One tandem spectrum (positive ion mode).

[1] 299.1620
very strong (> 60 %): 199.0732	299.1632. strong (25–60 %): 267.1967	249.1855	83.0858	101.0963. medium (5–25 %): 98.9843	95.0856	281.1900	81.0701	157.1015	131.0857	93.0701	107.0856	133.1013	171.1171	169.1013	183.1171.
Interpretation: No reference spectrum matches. No formula scored well. Low-mass fragments fit 171.1171 C13H15+, 157.1015 C12H13+, 133.1013 C10H13+, 131.0857 C10H11+, 107.0856 C8H11+, 101.0963 C6H13O+, 95.0856 C7H11+, 93.0701 C7H9+, 83.0858 C6H11+, 81.0701 C6H9+. Eluted at 10.1 min.

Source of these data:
Source given for the study: Ocean Environmental Samples
Mass spectrometer: Q Exactive
Run details: method: Q Exactive
Data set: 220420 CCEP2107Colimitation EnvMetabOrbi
Tags: Ocean
